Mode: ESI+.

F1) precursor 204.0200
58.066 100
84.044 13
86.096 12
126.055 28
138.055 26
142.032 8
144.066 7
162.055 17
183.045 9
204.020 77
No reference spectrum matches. No confident formula. Fragments with one fitting formula: 126.055 C6H8NO2+. It comes off at 2.9 min.

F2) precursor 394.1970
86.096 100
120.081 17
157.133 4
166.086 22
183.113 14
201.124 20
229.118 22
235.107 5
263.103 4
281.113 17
Ion C19H28N3O6+, likely [M+H]+ of C19H27N3O6; structure open. It comes off at 2.9 min.
Chance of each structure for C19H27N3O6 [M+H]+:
- 30% Ile-Asp-Phe, CCC(C)C(N)C(=O)NC(CC(=O)O)C(=O)NC(Cc1ccccc1)C(=O)O
- 12% Leu-Asp-Phe, CC(C)CC(N)C(=O)NC(CC(=O)O)C(=O)NC(Cc1ccccc1)C(=O)O
- 58% other
Peak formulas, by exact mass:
- m/z 86.096 C5H12N+
- m/z 120.081 C8H10N+
- m/z 166.086 C9H12NO2+
- m/z 183.113 C9H15N2O2+
- m/z 201.124 C9H17N2O3+
- m/z 229.118 C10H17N2O4+
- m/z 281.113 C13H17N2O5+

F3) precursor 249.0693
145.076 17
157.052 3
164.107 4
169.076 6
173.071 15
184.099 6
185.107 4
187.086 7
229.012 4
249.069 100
Ion C12H13N2O2S+, likely [M+H]+ of C12H12N2O2S; structure open. It comes off at 2.9 min.
Chance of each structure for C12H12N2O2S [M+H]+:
- 7% O=S1(=O)CCNC=C1c1c[nH]c2ccccc12 (in silico)
- 4% O=S1(=O)C=C(c2c[nH]c3ccccc23)NCC1 (in silico)
- 89% other
Peak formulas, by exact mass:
- m/z 145.076 C9H9N2+
- m/z 157.052 C10H7NO+•
- m/z 169.076 C11H9N2+ (CH4O2S lost)
- m/z 173.071 C10H9N2O+ (C2H4OS lost)
- m/z 184.099 C12H12N2+•
- m/z 185.107 C12H13N2+ (O2S lost)
- m/z 187.086 C11H11N2O+ (CH2OS lost)
- m/z 249.069 precursor

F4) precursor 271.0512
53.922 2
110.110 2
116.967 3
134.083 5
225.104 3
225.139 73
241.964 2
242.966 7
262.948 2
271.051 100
Ion formula C12H12N2NaO2S+; adduct and structure open. This ion alone may not settle the call. It comes off at 2.9 min.

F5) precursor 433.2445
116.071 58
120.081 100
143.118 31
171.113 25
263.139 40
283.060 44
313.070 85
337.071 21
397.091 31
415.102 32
Best ion formula, uncertain: C22H33N4O5+. It comes off at 3.0 min.
Peak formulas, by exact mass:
- m/z 116.071 C5H10NO2+
- m/z 120.081 C8H10N+
- m/z 143.118 C7H15N2O+
- m/z 171.113 C8H15N2O2+
- m/z 263.139 C14H19N2O3+

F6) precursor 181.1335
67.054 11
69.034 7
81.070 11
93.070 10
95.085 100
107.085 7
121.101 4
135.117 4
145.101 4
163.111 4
Likely Rilmenidine, C1COC(NC(C2CC2)C2CC2)=N1 (C10H16N2O, [M+H]+). Likely class: Azolines. It comes off at 3.0 min.
Chance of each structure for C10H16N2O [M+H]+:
- 89% Rilmenidine, C1COC(NC(C2CC2)C2CC2)=N1
- 11% other
Peak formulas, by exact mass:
- m/z 67.054 C5H7+
- m/z 69.034 C4H5O+
- m/z 81.070 C6H9+
- m/z 93.070 C7H9+ (C3H8N2O lost)
- m/z 95.085 C7H11+ (*C(C1CC1)C1CC1)
- m/z 107.085 C8H11+ (C2H6N2O lost)

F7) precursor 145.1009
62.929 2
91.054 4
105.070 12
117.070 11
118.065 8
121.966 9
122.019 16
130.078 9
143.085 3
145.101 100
Ion formula C11H13+; adduct and structure open. It comes off at 3.0 min.

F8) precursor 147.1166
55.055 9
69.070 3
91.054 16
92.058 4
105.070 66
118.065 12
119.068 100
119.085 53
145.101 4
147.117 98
Ion formula C11H15+; adduct and structure open. This scan alone may not settle the call. It comes off at 3.0 min.
Peak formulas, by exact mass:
- m/z 55.055 C4H7+ (C7H8 lost)
- m/z 91.054 C7H7+ (C4H8 lost)
- m/z 105.070 C8H9+ (C3H6 lost)
- m/z 119.085 C9H11+ (C2H4 lost)
- m/z 147.117 precursor

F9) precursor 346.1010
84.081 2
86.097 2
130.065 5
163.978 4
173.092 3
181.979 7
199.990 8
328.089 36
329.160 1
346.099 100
Best ion formula, uncertain: C14H17N3NaO6+. This ion alone may not settle the call. It comes off at 3.0 min.

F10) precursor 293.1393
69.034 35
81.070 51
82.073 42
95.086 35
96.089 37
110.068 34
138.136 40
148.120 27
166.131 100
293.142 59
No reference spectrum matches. No confident formula. Fragments with one fitting formula: 95.086 C7H11+, 81.070 C6H9+, 69.034 C4H5O+. It comes off at 3.0 min.

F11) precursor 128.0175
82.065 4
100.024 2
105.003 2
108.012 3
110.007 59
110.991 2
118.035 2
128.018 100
Best ion formula, uncertain: C2H7FNO2S+. It comes off at 3.0 min.
Chance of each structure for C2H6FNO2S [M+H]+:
- 33% 2-aminoethanesulfonyl fluoride, NCCS(=O)(=O)F
- 67% other
Peak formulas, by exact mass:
- m/z 108.012 C2H6NO2S+ (HF lost)
- m/z 110.007 C2H5FNOS+ (H2O lost)
- m/z 128.018 precursor

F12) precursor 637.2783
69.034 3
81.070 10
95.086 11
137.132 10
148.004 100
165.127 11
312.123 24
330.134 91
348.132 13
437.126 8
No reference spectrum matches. No confident formula. Fragments with one fitting formula: 165.127 C11H17O+, 137.132 C10H17+, 95.086 C7H11+, 81.070 C6H9+. It comes off at 3.1 min.

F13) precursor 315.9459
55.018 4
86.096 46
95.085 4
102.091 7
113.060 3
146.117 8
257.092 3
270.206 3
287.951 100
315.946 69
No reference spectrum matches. No confident formula. Neutral losses: CO to 287.951. Fragments with one fitting formula: 102.091 C5H12NO+, 86.096 C5H12N+. Possible markers: 86.096 (leucine or isoleucine immonium). It comes off at 3.1 min.

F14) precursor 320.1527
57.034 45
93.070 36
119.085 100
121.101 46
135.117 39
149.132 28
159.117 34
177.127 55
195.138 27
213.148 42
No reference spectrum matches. Tentative formulas, best first: C14H26NO5S+ (100% of fragment height). Top candidate: [M+H]+ of C14H25NO5S. Under C14H26NO5S+: assigned ions: 213.148 C12H21O3+, 195.138 C12H19O2+, 177.127 C12H17O+, 159.117 C12H15+, 149.132 C11H17+, 135.117 C10H15+, 121.101 C9H13+, 119.085 C9H11+, 93.070 C7H9+, 57.034 C3H5O+. It comes off at 3.2 min.

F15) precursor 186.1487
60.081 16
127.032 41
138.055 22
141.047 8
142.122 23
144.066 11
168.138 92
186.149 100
Ion C10H20NO2+, likely [M+H]+ of C10H19NO2; structure open. It comes off at 3.2 min.
Peak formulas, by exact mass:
- m/z 60.081 C3H10N+
- m/z 142.122 C8H16NO+ (C2H4O lost)
- m/z 168.138 C10H18NO+ (H2O lost)
- m/z 186.149 precursor

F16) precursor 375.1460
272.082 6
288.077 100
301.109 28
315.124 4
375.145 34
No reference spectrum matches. Tentative formulas, best first: C21H19N4O3+ (85% of fragment height). It comes off at 3.3 min.

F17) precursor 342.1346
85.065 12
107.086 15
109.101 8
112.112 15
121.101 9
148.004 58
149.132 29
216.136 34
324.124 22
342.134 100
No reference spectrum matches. Tentative formulas, best first: C14H25NNaO5S+ (90% of fragment height). Neutral losses: H2O to 324.124. Fragments with one fitting formula: 149.132 C11H17+, 121.101 C9H13+, 112.112 C7H14N+, 109.101 C8H13+, 107.086 C8H11+, 85.065 C5H9O+. It comes off at 3.3 min.

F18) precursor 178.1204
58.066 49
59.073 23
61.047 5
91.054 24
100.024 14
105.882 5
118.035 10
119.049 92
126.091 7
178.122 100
Ion C11H16NO+, likely [M+H]+ of C11H15NO; structure open. It comes off at 3.3 min.
Peak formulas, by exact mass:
- m/z 58.066 C3H8N+
- m/z 91.054 C7H7+ (C4H9NO lost)
- m/z 119.049 C8H7O+ (C3H9N lost)
- m/z 126.091 C7H12NO+ (C4H4 lost)
- m/z 178.122 precursor

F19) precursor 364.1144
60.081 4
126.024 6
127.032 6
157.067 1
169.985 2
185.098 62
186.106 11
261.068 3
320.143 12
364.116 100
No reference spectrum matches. Tentative formulas, best first: C17H22N3O2S2+ (84% of fragment height). Top candidate: [M+H]+ of C17H21N3O2S2. Under C17H22N3O2S2+: fragment formulas: 320.143 C16H22N3O2S+, 261.068 C13H13N2O2S+, 186.106 C8H16N3S+, 127.032 C5H7N2S+, 60.081 C3H10N+. It comes off at 3.4 min.

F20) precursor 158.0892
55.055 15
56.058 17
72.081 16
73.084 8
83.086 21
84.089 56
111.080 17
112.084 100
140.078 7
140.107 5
Ion formula C8H13O3+; adduct and structure open. The selected precursor is its M+1 isotope peak. It comes off at 3.4 min.

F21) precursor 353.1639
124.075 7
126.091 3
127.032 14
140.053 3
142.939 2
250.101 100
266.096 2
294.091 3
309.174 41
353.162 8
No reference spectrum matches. Tentative formulas, best first: C16H25N4O3S+ (89% of fragment height). Top candidate: [M+H]+ of C16H24N4O3S. Under C16H25N4O3S+: main product ions: 309.174 C15H25N4OS+, 250.101 C12H16N3OS+, 127.032 C5H7N2S+, 124.075 C7H10NO+. Neutral losses: CO2 to 309.174. It comes off at 3.4 min.

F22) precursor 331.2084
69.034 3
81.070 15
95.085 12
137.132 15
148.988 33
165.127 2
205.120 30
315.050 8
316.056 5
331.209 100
Ion formula C15H32NaO6+; adduct and structure open. This ion alone may not settle the call. It comes off at 3.5 min.

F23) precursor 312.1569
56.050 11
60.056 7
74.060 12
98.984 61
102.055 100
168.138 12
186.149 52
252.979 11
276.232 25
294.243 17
Best ion formula, uncertain: C17H23NNaO3+. May be an in-source fragment. It comes off at 3.5 min.
Peak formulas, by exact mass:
- m/z 56.050 C3H6N+
- m/z 74.060 C3H8NO+
- m/z 102.055 C4H8NO2+
- m/z 168.138 C10H18NO+
- m/z 186.149 C10H20NO2+

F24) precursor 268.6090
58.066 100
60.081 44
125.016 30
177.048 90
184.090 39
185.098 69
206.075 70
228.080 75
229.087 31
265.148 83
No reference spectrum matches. No confident formula. Fragments with one fitting formula: 60.081 C3H10N+, 58.066 C3H8N+. It comes off at 3.5 min.

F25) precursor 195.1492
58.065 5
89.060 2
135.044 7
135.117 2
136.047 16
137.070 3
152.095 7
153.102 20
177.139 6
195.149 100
Best ion formula, uncertain: C11H19N2O+. It comes off at 3.6 min.
Peak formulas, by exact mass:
- m/z 58.065 C3H8N+
- m/z 135.117 C10H15+ (CH4N2O lost)
- m/z 137.070 C7H9N2O+ (C4H10 lost)
- m/z 152.095 C8H12N2O+•
- m/z 153.102 C8H13N2O+ (C3H6 lost)
- m/z 177.139 C11H17N2+ (H2O lost)
- m/z 195.149 precursor

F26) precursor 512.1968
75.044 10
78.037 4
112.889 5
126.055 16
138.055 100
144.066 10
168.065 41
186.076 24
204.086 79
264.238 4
Tentatively globo-H, CC(=O)NC1C(O)OC(CO)C(O)C1OC1OC(CO)C(O)C(O)C1OC1OC(C)C(O)C(O)C1O or a related isomer (C20H35NO15, [M+H-H2O]+). Likely class: Organooxygen compounds. It comes off at 3.7 min.
Chance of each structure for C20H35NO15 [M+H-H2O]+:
- 31% globo-H, CC(=O)NC1C(O)OC(CO)C(O)C1OC1OC(CO)C(O)C(O)C1OC1OC(C)C(O)C(O)C1O
- 8% Glycan Le-X Trisaccharide, CC(=O)NC1C(O)OC(CO)C(OC2OC(CO)C(O)C(O)C2O)C1OC1OC(C)C(O)C(O)C1O
- 6% Glycan Le-A Trisaccharide, CC(=O)NC1C(O)OC(CO)C(OC2OC(C)C(O)C(O)C2O)C1OC1OC(CO)C(O)C(O)C1O
- 55% other
Peak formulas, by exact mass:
- m/z 75.044 C3H7O2+
- m/z 126.055 C6H8NO2+
- m/z 138.055 C7H8NO2+
- m/z 144.066 C6H10NO3+
- m/z 168.065 C8H10NO3+
- m/z 186.076 C8H12NO4+
- m/z 204.086 C8H14NO5+

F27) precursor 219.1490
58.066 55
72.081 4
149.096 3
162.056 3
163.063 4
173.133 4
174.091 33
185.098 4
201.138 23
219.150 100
Tentatively 5-MeO-DMT, COc1ccc2[nH]cc(CCN(C)C)c2c1 or a related isomer (C13H18N2O, [M+H]+). Likely class: Indoles and derivatives. It comes off at 3.7 min.
Chance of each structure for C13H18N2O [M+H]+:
- 50% 5-MeO-DMT, COc1ccc2[nH]cc(CCN(C)C)c2c1
- 5% O-Methylpsilocine, COc1cccc2[nH]cc(CCN(C)C)c12
- 3% 3-[2-(dimethylamino)ethyl]-6-methyl-1H-indol-4-ol, Cc1cc(O)c2c(CCN(C)C)c[nH]c2c1
- 42% other
Peak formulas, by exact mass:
- m/z 58.066 C3H8N+
- m/z 72.081 C4H10N+
- m/z 149.096 C10H13O+ (C3H6N2 lost)
- m/z 174.091 C11H12NO+ (C2H7N lost)
- m/z 201.138 C13H17N2+ (H2O lost)
- m/z 219.150 precursor

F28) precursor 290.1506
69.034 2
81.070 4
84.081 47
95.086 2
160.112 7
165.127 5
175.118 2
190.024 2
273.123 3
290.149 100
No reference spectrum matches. Tentative formulas, best first: C15H20N3O3+ (79% of fragment height). Under C15H20N3O3+: main product ions: 273.123 C15H17N2O3+, 165.127 C11H17O+, 160.112 C11H14N+, 84.081 C5H10N+, 81.070 C6H9+, 69.034 C4H5O+. It comes off at 3.7 min.

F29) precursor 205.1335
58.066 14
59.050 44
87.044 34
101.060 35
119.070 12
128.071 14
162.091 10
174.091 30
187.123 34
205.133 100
Ion C12H17N2O+, likely [M+H]+ of C12H16N2O; structure open. It comes off at 3.7 min.
Chance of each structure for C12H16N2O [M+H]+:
- 32% 5-MeO-NMT, CNCCc1c[nH]c2ccc(OC)cc12
- 13% 2-[2-(methylamino)propyl]-1H-indol-6-ol, CNC(C)Cc1cc2ccc(O)cc2[nH]1
- 55% other
Peak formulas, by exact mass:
- m/z 58.066 C3H8N+
- m/z 59.050 C3H7O+
- m/z 162.091 C10H12NO+ (C2H5N lost)
- m/z 174.091 C11H12NO+ (CH5N lost)
- m/z 187.123 C12H15N2+ (H2O lost)
- m/z 205.133 precursor

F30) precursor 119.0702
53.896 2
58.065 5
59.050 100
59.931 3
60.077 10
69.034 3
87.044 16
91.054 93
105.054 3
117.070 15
Ion C5H11O3+, likely [M+H]+ of C5H10O3; structure open. It comes off at 3.7 min.

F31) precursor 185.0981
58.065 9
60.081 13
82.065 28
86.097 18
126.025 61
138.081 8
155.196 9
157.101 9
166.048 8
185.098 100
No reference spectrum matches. No confident formula. Neutral losses: C3H9N to 126.025. It comes off at 3.8 min.

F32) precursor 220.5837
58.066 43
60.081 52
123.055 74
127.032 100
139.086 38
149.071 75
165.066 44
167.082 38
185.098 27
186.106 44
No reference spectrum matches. No confident formula. It comes off at 3.8 min.

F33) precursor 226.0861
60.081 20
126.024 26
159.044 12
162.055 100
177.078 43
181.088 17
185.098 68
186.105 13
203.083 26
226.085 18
Best ion formula, uncertain: C14H12NO2+. It comes off at 3.8 min.

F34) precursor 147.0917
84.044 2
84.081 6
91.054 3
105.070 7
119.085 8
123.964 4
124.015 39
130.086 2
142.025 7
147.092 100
Best ion formula, uncertain: C9H11N2+. This ion alone may not settle the call. It comes off at 3.8 min.

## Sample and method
Source given for the study: environmental samples
MS platform: Q Exactive
Preparation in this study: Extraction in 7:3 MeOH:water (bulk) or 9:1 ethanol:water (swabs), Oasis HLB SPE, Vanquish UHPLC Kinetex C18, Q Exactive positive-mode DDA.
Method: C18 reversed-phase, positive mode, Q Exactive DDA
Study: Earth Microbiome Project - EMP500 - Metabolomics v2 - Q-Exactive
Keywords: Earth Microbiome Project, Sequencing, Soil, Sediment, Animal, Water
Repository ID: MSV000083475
